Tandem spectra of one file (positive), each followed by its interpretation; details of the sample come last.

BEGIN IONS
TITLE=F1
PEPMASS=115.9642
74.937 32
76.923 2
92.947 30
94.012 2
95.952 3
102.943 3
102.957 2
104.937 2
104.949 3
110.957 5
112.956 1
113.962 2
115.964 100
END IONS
Reads as inorganic or metal-containing ion. Estimated probability 0.80. Retention time: 882 s.

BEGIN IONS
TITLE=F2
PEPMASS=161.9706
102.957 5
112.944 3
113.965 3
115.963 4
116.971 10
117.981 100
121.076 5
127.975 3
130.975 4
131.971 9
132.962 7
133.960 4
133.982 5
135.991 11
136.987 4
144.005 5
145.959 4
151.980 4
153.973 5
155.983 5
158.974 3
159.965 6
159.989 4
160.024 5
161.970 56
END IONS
Reads as inorganic or metal-containing ion. Estimated probability 0.65. Retention time: 882 s.

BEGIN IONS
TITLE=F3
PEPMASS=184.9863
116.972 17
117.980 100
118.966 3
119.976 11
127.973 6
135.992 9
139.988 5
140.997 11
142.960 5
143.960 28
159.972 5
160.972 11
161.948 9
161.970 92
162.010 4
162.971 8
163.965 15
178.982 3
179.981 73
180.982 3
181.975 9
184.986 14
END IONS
Reads as inorganic or metal-containing ion. Estimated probability 0.80. Retention time: 883 s.

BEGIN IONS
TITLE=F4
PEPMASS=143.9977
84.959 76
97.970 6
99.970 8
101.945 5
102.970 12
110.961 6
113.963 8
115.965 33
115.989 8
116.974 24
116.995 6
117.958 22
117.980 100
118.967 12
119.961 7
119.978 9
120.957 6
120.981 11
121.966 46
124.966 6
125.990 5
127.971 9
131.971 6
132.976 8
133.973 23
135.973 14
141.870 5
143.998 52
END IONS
Reads as inorganic or metal-containing ion. Estimated probability 0.80. Retention time: 883 s.

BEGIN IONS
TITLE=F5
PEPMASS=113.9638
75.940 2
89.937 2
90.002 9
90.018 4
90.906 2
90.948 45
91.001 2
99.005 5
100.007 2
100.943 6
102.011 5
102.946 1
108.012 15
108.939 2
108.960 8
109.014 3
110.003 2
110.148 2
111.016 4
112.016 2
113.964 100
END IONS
Reads as inorganic or metal-containing ion. Estimated probability 0.80. Retention time: 884 s.

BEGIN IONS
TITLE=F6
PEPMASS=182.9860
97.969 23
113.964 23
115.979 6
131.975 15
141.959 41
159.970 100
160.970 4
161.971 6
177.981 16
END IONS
Reads as inorganic or metal-containing ion. Estimated probability 0.80. Retention time: 886 s.

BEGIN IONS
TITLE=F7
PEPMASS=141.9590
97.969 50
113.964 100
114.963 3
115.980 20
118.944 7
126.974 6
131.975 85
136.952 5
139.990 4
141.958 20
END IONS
Reads as inorganic or metal-containing ion. Estimated probability 0.80. Retention time: 888 s.

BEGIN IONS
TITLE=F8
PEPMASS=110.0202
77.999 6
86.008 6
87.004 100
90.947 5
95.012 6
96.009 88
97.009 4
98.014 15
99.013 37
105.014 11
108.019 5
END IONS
Probably not a sample metabolite as such: magnesium adduct ion, MgC2H4N3O+. A better scan would help confirm this. Estimated probability 0.90. Retention time: 889 s.

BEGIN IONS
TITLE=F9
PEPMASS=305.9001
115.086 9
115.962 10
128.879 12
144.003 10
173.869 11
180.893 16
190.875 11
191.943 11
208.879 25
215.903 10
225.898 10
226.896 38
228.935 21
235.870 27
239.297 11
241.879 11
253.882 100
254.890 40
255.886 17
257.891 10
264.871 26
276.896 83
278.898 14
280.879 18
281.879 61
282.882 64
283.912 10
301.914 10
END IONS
Reads as inorganic or metal-containing ion. Estimated probability 0.65. Retention time: 890 s.

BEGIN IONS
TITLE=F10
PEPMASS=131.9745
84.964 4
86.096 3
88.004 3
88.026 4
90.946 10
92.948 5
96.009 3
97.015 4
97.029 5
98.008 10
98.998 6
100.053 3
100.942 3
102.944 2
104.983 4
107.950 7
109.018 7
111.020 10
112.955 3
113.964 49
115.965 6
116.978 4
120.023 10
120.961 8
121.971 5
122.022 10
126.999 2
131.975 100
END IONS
Probably not a sample metabolite as such: iron adduct ion, FeC2H6NO2+. A better scan would help confirm this. Estimated probability 0.90. Retention time: 893 s.

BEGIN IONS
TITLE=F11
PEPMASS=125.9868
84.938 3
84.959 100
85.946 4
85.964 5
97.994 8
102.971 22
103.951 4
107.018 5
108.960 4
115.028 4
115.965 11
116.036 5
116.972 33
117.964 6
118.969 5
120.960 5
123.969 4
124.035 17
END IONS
Reads as inorganic or metal-containing ion. Estimated probability 0.80. Retention time: 894 s.

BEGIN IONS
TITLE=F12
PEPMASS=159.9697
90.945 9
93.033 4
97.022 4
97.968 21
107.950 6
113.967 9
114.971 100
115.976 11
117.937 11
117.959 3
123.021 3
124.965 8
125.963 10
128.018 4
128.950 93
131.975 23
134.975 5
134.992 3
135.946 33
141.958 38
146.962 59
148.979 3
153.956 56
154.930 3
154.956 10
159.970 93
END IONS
Reads as inorganic or metal-containing ion. Estimated probability 0.80. Retention time: 895 s.

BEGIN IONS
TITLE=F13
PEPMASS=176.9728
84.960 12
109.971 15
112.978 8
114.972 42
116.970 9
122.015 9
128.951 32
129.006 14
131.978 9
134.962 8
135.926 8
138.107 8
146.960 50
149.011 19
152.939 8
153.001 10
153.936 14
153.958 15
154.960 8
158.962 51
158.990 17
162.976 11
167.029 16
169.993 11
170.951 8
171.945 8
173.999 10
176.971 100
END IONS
Reads as inorganic or metal-containing ion. Estimated probability 0.65. Retention time: 895 s.

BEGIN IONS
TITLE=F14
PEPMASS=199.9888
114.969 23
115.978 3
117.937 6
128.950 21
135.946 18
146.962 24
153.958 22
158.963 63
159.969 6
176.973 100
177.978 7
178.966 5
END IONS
Reads as inorganic or metal-containing ion. Estimated probability 0.80. Retention time: 895 s.

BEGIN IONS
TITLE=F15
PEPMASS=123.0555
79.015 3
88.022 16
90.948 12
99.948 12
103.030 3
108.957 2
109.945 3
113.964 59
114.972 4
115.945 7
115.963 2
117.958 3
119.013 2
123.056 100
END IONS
Ion formula probably C6H7N2O+. Retention time: 896 s.

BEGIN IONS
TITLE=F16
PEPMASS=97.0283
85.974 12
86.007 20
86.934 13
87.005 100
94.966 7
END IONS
Ion formula probably C5H5O2+. Much of the strong signal is not assigned to this ion. Retention time: 896 s.

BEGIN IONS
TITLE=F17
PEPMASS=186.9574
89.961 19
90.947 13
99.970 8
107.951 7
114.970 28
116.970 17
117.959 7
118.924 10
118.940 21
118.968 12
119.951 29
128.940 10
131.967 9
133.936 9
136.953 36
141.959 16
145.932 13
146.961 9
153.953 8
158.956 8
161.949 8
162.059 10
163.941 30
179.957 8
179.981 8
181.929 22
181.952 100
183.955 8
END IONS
Reads as inorganic or metal-containing ion. Estimated probability 0.65. Retention time: 897 s.

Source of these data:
Sample origin: Mus musculus
Acquired on: maXis
Treatment: saline, no Streptococcus
Material: brain
Dataset: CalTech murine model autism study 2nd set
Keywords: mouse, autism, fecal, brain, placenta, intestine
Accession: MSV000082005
